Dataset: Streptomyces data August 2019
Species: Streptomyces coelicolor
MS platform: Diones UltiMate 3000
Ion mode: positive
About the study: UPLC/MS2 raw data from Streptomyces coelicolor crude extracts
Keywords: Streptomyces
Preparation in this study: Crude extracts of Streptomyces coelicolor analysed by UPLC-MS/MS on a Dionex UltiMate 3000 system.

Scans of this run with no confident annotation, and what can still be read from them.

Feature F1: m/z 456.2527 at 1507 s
122.941: 4% | 175.087: 100% C10H11N2O+ | 177.066: 36% C9H9N2O2+ | 191.989: 5% | 201.066: 25% C11H9N2O2+ | 218.092: 7% C11H12N3O2+ | 219.076: 10% C11H11N2O3+ | 262.227: 4% C16H28N3+ (loss of C9H6O5) | 408.036: 5% | 456.250: 29% precursor
Interpretation: Ion formula probably C25H34N3O5+.

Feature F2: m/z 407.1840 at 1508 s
258.113: 3% | 301.119: 4% | 303.133: 5% | 313.120: 3% | 331.128: 6% C17H19N2O5+ (loss of C3H8O2) | 353.149: 16% C20H21N2O4+ (loss of 3 H2O) | 371.160: 100% C20H23N2O5+ (loss of 2 H2O) | 389.171: 59% C20H25N2O6+ (loss of H2O) | 407.181: 8% precursor
Interpretation: Ion C20H27N2O7+, likely [M+H]+ of C20H26N2O7; structure open.

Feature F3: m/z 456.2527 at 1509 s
153.868: 3% | 175.087: 100% C10H11N2O+ | 177.066: 29% C9H9N2O2+ | 196.780: 4% | 201.066: 21% C11H9N2O2+ | 218.093: 5% C11H12N3O2+ | 219.077: 8% C11H11N2O3+ | 438.243: 5% | 456.252: 23% precursor
Interpretation: Ion formula probably C25H34N3O5+.

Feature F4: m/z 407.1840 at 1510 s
230.118: 3% | 258.113: 3% | 303.134: 5% C16H19N2O4+ (loss of C4H8O3) | 313.119: 3% | 331.128: 7% | 343.166: 4% | 353.150: 18% C20H21N2O4+ (loss of 3 H2O) | 371.160: 100% C20H23N2O5+ (loss of 2 H2O) | 389.171: 60% C20H25N2O6+ (loss of H2O) | 407.182: 8% precursor
Interpretation: Ion C20H27N2O7+, likely [M+H]+ of C20H26N2O7; structure open.

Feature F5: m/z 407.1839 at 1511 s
258.113: 3% | 303.133: 5% C16H19N2O4+ (loss of C4H8O3) | 313.118: 4% | 325.155: 3% | 329.113: 4% | 331.130: 7% C17H19N2O5+ (loss of C3H8O2) | 353.150: 15% C20H21N2O4+ (loss of 3 H2O) | 371.160: 100% C20H23N2O5+ (loss of 2 H2O) | 389.171: 53% C20H25N2O6+ (loss of H2O) | 407.181: 7% precursor
Interpretation: Ion C20H27N2O7+, likely [M+H]+ of C20H26N2O7; structure open.

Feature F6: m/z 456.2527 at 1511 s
145.971: 4% | 162.797: 4% | 175.087: 100% C10H11N2O+ | 177.066: 26% C9H9N2O2+ | 201.067: 15% C11H9N2O2+ | 218.093: 5% C11H12N3O2+ | 219.077: 17% C11H11N2O3+ | 359.069: 4% | 438.241: 7% C25H32N3O4+ (loss of H2O) | 456.248: 23% precursor
Interpretation: Ion formula probably C25H34N3O5+.

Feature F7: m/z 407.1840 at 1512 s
230.118: 4% C14H16NO2+ (loss of C6H11NO5) | 258.112: 3% | 301.116: 4% | 303.134: 5% C16H19N2O4+ (loss of C4H8O3) | 313.117: 4% | 331.130: 6% C17H19N2O5+ (loss of C3H8O2) | 353.150: 15% C20H21N2O4+ (loss of 3 H2O) | 371.160: 100% C20H23N2O5+ (loss of 2 H2O) | 389.171: 54% C20H25N2O6+ (loss of H2O) | 407.182: 6% precursor
Interpretation: Ion C20H27N2O7+, likely [M+H]+ of C20H26N2O7; structure open.

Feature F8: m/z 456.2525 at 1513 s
175.087: 100% C10H11N2O+ | 177.066: 27% C9H9N2O2+ | 187.051: 5% C10H7N2O2+ | 201.066: 16% C11H9N2O2+ | 218.093: 10% C11H12N3O2+ | 219.076: 12% C11H11N2O3+ | 438.240: 5% C25H32N3O4+ (loss of H2O) | 456.249: 18% precursor
Interpretation: Ion formula probably C25H34N3O5+.

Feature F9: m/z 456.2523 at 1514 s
175.087: 100% C10H11N2O+ | 177.066: 23% C9H9N2O2+ | 187.051: 4% | 201.066: 17% C11H9N2O2+ | 218.092: 5% C11H12N3O2+ | 219.077: 14% C11H11N2O3+ | 438.238: 5% C25H32N3O4+ (loss of H2O) | 456.249: 26% precursor
Interpretation: Ion formula probably C25H34N3O5+.

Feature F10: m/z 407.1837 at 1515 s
274.109: 3% | 301.119: 3% | 303.134: 6% C16H19N2O4+ (loss of C4H8O3) | 313.118: 4% | 325.153: 5% | 331.129: 6% C17H19N2O5+ (loss of C3H8O2) | 353.150: 16% C20H21N2O4+ (loss of 3 H2O) | 371.160: 100% C20H23N2O5+ (loss of 2 H2O) | 389.171: 56% C20H25N2O6+ (loss of H2O) | 407.182: 7% precursor
Interpretation: Ion C20H27N2O7+, likely [M+H]+ of C20H26N2O7; structure open.

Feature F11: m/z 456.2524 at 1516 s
175.087: 100% C10H11N2O+ | 177.066: 29% C9H9N2O2+ | 187.051: 5% C10H7N2O2+ | 201.065: 20% | 218.093: 6% C11H12N3O2+ | 219.077: 19% C11H11N2O3+ | 438.242: 4% | 456.250: 22% precursor
Interpretation: Ion formula probably C25H34N3O5+.

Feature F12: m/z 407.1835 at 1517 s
284.093: 4% | 303.136: 5% C16H19N2O4+ (loss of C4H8O3) | 313.120: 5% C17H17N2O4+ (loss of C3H10O3) | 319.130: 4% | 325.157: 4% C19H21N2O3+ (loss of CH6O4) | 331.129: 6% C17H19N2O5+ (loss of C3H8O2) | 353.150: 17% C20H21N2O4+ (loss of 3 H2O) | 371.160: 100% C20H23N2O5+ (loss of 2 H2O) | 389.171: 57% C20H25N2O6+ (loss of H2O) | 407.181: 7% precursor
Interpretation: Ion C20H27N2O7+, likely [M+H]+ of C20H26N2O7; structure open.

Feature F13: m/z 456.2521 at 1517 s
175.087: 100% C10H11N2O+ | 177.066: 26% C9H9N2O2+ | 187.051: 6% C10H7N2O2+ | 201.066: 16% C11H9N2O2+ | 218.093: 5% C11H12N3O2+ | 219.076: 19% C11H11N2O3+ | 438.241: 5% C25H32N3O4+ (loss of H2O) | 456.250: 21% precursor
Interpretation: Ion formula probably C25H34N3O5+.

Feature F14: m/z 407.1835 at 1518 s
303.134: 6% C16H19N2O4+ (loss of C4H8O3) | 313.117: 4% | 329.112: 4% | 331.131: 8% C17H19N2O5+ (loss of C3H8O2) | 353.150: 15% C20H21N2O4+ (loss of 3 H2O) | 371.160: 100% C20H23N2O5+ (loss of 2 H2O) | 389.171: 66% C20H25N2O6+ (loss of H2O) | 407.182: 7% precursor
Interpretation: Ion C20H27N2O7+, likely [M+H]+ of C20H26N2O7; structure open.

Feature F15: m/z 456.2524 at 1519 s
78.896: 3% | 175.087: 100% C10H11N2O+ | 177.066: 24% C9H9N2O2+ | 187.050: 3% | 201.066: 25% C11H9N2O2+ | 218.093: 4% C11H12N3O2+ | 219.077: 15% C11H11N2O3+ | 315.810: 3% | 438.238: 5% C25H32N3O4+ (loss of H2O) | 456.250: 19% precursor
Interpretation: Ion formula probably C25H34N3O5+.

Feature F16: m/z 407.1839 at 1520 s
303.135: 3% | 331.129: 3% | 353.148: 16% C17H23NO7+• | 371.160: 100% C20H23N2O5+ (loss of 2 H2O) | 389.170: 58% C20H25N2O6+ (loss of H2O)
Interpretation: Ion C20H27N2O7+, likely [M+H]+ of C20H26N2O7; structure open.

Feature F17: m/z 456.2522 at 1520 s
175.087: 100% C10H11N2O+ | 177.066: 30% C9H9N2O2+ | 201.066: 25% C11H9N2O2+ | 219.078: 22% C11H11N2O3+ | 438.240: 7% C25H32N3O4+ (loss of H2O) | 456.252: 21% precursor
Interpretation: Ion formula probably C25H34N3O5+.

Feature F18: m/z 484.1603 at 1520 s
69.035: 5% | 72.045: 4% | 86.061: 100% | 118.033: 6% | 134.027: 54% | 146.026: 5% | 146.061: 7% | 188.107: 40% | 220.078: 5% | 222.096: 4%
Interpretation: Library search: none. Ranked ion formulas (unconfirmed): C29H26NO4S+ 0.13. By mass alone: 86.061 C4H8NO+.

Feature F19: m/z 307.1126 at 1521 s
69.034: 8% C4H5O+ | 150.037: 11% C8H8NS+ (loss of C7H11NO3) | 152.053: 4% | 188.038: 5% C7H10NO3S+ (loss of C8H9N) | 190.069: 3% | 203.040: 11% C11H9NOS+• | 218.063: 100% C12H12NOS+ (loss of C3H7NO2) | 251.001: 5%
Interpretation: Ion formula probably C15H19N2O3S+.

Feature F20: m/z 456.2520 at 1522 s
90.997: 5% | 175.087: 100% C10H11N2O+ | 177.066: 34% C9H9N2O2+ | 201.066: 21% C11H9N2O2+ | 218.094: 6% | 219.077: 20% C11H11N2O3+ | 369.799: 5% | 424.221: 5% | 456.250: 24% precursor
Interpretation: Ion formula probably C25H34N3O5+.

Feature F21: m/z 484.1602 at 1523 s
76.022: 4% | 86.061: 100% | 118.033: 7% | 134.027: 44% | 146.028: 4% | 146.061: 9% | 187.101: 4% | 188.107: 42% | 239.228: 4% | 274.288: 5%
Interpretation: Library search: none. Ranked ion formulas (unconfirmed): C29H26NO4S+ 0.10. By mass alone: 86.061 C4H8NO+.

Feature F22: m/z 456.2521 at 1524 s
84.013: 4% | 103.083: 4% | 145.063: 4% | 175.087: 100% C10H11N2O+ | 177.066: 32% C9H9N2O2+ | 201.066: 21% C11H9N2O2+ | 218.843: 5% | 219.077: 26% C11H11N2O3+ | 326.752: 6% | 456.247: 17% precursor
Interpretation: Ion formula probably C25H34N3O5+.

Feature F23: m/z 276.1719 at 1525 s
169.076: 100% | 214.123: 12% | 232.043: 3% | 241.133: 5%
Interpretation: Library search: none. Ranked ion formulas (unconfirmed): C15H22N3O2+ 0.22.

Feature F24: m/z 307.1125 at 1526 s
69.035: 8% C4H5O+ | 150.037: 10% C8H8NS+ (loss of C7H11NO3) | 152.053: 5% C8H10NS+ (loss of C7H9NO3) | 188.038: 5% C7H10NO3S+ (loss of C8H9N) | 203.040: 12% C11H9NOS+• | 218.064: 100% C12H12NOS+ (loss of C3H7NO2) | 251.002: 10%
Interpretation: Ion formula probably C15H19N2O3S+.

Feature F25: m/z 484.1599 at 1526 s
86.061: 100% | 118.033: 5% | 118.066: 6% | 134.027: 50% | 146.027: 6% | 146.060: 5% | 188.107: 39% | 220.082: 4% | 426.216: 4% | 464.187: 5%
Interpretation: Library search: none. No formula scored well. By mass alone: 118.066 C8H8N+, 86.061 C4H8NO+.

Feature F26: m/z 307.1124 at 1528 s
69.035: 7% C4H5O+ | 150.037: 12% C8H8NS+ (loss of C7H11NO3) | 188.038: 3% | 203.040: 9% | 218.064: 100% C12H12NOS+ (loss of C3H7NO2) | 251.001: 15%
Interpretation: Ion formula probably C15H19N2O3S+.

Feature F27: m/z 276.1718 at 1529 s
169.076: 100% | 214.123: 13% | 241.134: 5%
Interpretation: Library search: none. Ranked ion formulas (unconfirmed): C15H22N3O2+ 0.38.

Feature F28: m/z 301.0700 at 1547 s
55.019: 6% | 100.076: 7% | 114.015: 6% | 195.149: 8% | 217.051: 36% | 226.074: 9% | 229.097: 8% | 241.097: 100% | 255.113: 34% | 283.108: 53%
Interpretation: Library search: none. No formula scored well. By mass alone: 100.076 C5H10NO+, 55.019 C3H3O+.

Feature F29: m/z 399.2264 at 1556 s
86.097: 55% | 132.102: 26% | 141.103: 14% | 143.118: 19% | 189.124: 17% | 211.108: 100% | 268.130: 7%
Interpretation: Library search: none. Ranked ion formulas (unconfirmed): C18H31N4O6+ 0.20. By mass alone: 86.097 C5H12N+. Often a marker: 86.097 (leucine or isoleucine immonium); isomers are possible.

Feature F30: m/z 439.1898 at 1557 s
280.097: 5% C17H14NO3+ (loss of C7H13NO3) | 306.112: 31% C19H16NO3+ (loss of C5H11NO3) | 324.123: 27% C19H18NO4+ (loss of C5H9NO2) | 347.139: 5% C21H19N2O3+ (loss of C3H8O3) | 375.170: 28% C23H23N2O3+ (loss of CH2O2 + H2O) | 393.181: 32% C23H25N2O4+ (loss of CH2O2) | 397.139: 82% C21H21N2O6+ (loss of C3H6) | 403.165: 50% C24H23N2O4+ (loss of 2 H2O) | 421.176: 100% C24H25N2O5+ (loss of H2O) | 439.188: 38% precursor
Interpretation: Ion formula probably C24H27N2O6+.

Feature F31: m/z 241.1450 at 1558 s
55.055: 34% C4H7+ (loss of C9H14O4) | 69.071: 6% C5H9+ (loss of C8H12O4) | 81.071: 6% C6H9+ (loss of C7H12O4) | 83.086: 25% C6H11+ (loss of C7H10O4) | 97.102: 100% C7H13+ (loss of C6H8O4) | 107.086: 12% C8H11+ (loss of C5H10O4) | 117.055: 49% C5H9O3+ (loss of C8H12O) | 125.096: 98% C8H13O+ (loss of C5H8O3) | 169.076: 18% | 214.123: 8%
Interpretation: Ion formula probably C13H21O4+.

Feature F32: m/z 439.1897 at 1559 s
278.117: 5% C18H16NO2+ (loss of C6H11NO4) | 280.098: 5% C17H14NO3+ (loss of C7H13NO3) | 306.115: 21% C19H16NO3+ (loss of C5H11NO3) | 324.122: 24% C19H18NO4+ (loss of C5H9NO2) | 375.170: 21% C23H23N2O3+ (loss of CH2O2 + H2O) | 393.181: 33% C23H25N2O4+ (loss of CH2O2) | 397.140: 98% C21H21N2O6+ (loss of C3H6) | 403.166: 46% C24H23N2O4+ (loss of 2 H2O) | 421.176: 100% C24H25N2O5+ (loss of H2O) | 439.187: 42% precursor
Interpretation: Ion formula probably C24H27N2O6+.

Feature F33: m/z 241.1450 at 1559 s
55.055: 37% C4H7+ (loss of C9H14O4) | 69.034: 5% C4H5O+ (loss of C9H16O3) | 81.071: 7% C6H9+ (loss of C7H12O4) | 83.050: 5% C5H7O+ (loss of C8H14O3) | 83.086: 25% C6H11+ (loss of C7H10O4) | 97.102: 100% C7H13+ (loss of C6H8O4) | 107.086: 13% C8H11+ (loss of C5H10O4) | 117.055: 46% C5H9O3+ (loss of C8H12O) | 125.096: 97% C8H13O+ (loss of C5H8O3) | 169.076: 11%
Interpretation: Ion formula probably C13H21O4+.

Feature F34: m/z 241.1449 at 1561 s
55.055: 32% C4H7+ (loss of C9H14O4) | 69.034: 5% C4H5O+ (loss of C9H16O3) | 69.071: 5% C5H9+ (loss of C8H12O4) | 81.071: 6% C6H9+ (loss of C7H12O4) | 83.086: 24% C6H11+ (loss of C7H10O4) | 97.102: 100% C7H13+ (loss of C6H8O4) | 107.086: 10% C8H11+ (loss of C5H10O4) | 117.055: 43% C5H9O3+ (loss of C8H12O) | 125.096: 84% C8H13O+ (loss of C5H8O3) | 169.076: 6%
Interpretation: Ion formula probably C13H21O4+.
